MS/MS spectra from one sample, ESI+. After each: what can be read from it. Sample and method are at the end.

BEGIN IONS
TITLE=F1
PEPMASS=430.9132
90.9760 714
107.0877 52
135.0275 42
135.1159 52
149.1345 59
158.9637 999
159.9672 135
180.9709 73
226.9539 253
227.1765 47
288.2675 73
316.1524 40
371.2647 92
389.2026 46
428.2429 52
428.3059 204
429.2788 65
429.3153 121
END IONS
Reads as inorganic or metal-containing ion. (p = 0.80). It comes off at 416 s.

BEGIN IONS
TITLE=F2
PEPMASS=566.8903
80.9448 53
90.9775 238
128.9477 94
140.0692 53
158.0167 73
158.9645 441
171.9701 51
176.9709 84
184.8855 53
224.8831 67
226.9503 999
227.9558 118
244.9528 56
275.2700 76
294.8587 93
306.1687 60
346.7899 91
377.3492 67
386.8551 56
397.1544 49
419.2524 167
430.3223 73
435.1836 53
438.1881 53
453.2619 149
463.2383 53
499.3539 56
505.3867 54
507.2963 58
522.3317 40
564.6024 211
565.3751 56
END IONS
Reads as inorganic or metal-containing ion. This scan alone may not settle the call. (p = 0.77). It comes off at 412 s.

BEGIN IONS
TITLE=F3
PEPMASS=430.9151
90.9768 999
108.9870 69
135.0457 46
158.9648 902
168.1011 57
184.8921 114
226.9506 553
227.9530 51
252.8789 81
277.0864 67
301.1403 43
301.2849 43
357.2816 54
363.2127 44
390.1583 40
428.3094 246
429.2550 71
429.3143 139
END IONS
Reads as salt cluster ion (C6H6O12Na7+). (p = 0.84). It comes off at 417 s.

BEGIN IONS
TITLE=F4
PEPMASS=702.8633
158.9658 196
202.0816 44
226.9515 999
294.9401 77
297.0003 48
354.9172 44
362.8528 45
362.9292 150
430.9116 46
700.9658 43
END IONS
Reads as salt cluster ion (C7H14O21P2Na9+). (p = 0.82). It comes off at 420 s.

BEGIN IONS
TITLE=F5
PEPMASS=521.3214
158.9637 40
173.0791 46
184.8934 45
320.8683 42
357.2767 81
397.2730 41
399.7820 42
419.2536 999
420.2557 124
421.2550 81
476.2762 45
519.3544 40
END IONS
Formula candidates: C28H45N2O7+, score 0.18. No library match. It comes off at 414 s.

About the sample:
Species: Catabacter hongkongensis
Acquired on: maXis
Sample: strain: Catabacter hongkongensis AB8_9; method: polar C18 reverse phase, positive ESI, maXis Q-ToF; time: 72 h anaerobic incubation; medium: reinforced clostridial medium with bile salts; material: bacterial culture; extract: methanol
Dataset: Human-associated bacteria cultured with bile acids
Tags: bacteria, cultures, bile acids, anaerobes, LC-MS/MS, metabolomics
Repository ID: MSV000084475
